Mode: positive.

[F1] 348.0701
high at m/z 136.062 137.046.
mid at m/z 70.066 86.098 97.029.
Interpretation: [M+H]+ of C10H14N5O7P, probably adenosine 5'-monophosphate, Nc1ncnc2c1ncn2C1OC(COP(=O)(O)O)C(O)C1O. Class: Purine nucleotides. Estimated probability 0.78. tR 1.2 min.
Possible structures for C10H14N5O7P [M+H]+ (probability): 78% adenosine 5'-monophosphate, Nc1ncnc2c1ncn2C1OC(COP(=O)(O)O)C(O)C1O; 3% 3'-AMP, Nc1ncnc2c1ncn2C1OC(CO)C(OP(=O)(O)O)C1O; 19% something else
Peaks: m/z 70.066 C4H8N+; m/z 86.098 C5H12N+; m/z 97.029 C5H5O2+; m/z 136.062 C5H6N5+ protonated adenine; m/z 137.046 C5H5N4O+

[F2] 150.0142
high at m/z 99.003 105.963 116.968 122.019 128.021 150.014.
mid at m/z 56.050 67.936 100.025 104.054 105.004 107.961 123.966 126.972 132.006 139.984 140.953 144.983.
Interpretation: Mass differences fit CO to 122.019. tR 1.3 min.

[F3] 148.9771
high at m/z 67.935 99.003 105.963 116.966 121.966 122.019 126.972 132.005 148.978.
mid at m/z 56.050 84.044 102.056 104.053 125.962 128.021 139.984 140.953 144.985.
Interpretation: Reads as inorganic or metal-containing ion. Estimated probability 0.80. tR 1.4 min.

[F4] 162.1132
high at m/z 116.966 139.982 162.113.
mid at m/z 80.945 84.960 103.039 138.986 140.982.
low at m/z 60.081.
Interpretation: Ion formula C7H16NO3+; adduct and structure open. Much of the strong signal is not assigned to this ion. tR 1.5 min.

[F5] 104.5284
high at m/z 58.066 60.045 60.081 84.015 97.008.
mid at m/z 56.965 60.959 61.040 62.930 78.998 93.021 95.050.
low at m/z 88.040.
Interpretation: No annotation. tR 1.5 min.

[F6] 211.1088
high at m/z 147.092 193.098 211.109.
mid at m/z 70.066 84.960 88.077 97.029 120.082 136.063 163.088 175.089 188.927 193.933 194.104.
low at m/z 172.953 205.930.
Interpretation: Ion C10H15N2O3+, likely [M+H]+ of C10H14N2O3; structure open. Estimated probability 0.86. tR 1.5 min.
Peaks: m/z 70.066 C4H8N+; m/z 88.077 C4H10NO+; m/z 97.029 C5H5O2+; m/z 147.092 C9H11N2+ loss of CH2O2 + H2O; m/z 193.098 C10H13N2O2+ loss of H2O; m/z 194.104 C10H14N2O2+•; m/z 211.109 C10H15N2O3+ precursor

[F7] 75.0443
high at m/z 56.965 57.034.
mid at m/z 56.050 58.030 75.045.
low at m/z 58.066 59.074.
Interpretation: Ion C3H7O2+, likely [M+H]+ of C3H6O2; structure open. A better scan would help confirm this. Estimated probability 0.91. tR 1.5 min.
Possible structures (probability): 27% propionate, CCC(=O)O as [M+H]+; 11% Reuterin, O=CCCO as [M+H]+; 10% Hydroxyacetone, CC(=O)CO as [M+H]+; 4% Glycerol, OCC(O)CO as [M+H-H2O]+; 48% something else
Peaks: m/z 57.034 C3H5O+ loss of H2O; m/z 75.045 C3H7O2+ precursor

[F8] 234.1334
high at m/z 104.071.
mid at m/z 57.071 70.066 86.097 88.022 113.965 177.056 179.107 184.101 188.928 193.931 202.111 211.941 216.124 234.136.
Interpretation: Tentatively Methyl pantothenate, COC(=O)CCNC(=O)C(O)C(C)(C)CO (C10H19NO5, [M+H]+). Class: Carboxylic acids and derivatives. Estimated probability 0.54. tR 1.5 min.
Possible structures for C10H19NO5 [M+H]+ (probability): 54% Methyl pantothenate, COC(=O)CCNC(=O)C(O)C(C)(C)CO; 46% something else
Peaks: m/z 57.071 C4H9+; m/z 70.066 C4H8N+; m/z 86.097 C5H12N+; m/z 104.071 C4H10NO2+; m/z 216.124 C10H18NO4+ loss of H2O; m/z 234.136 C10H20NO5+ precursor

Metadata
Sample origin: Mus musculus
MS platform: Q-Exactive
Preparation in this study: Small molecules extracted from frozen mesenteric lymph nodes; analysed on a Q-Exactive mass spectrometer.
Material: mesenteric lymph node
Genotype: LDLR knockout
Medium: high-fat diet
Title: Mouse Mesenteric Lymph Node Metabolites
Accession: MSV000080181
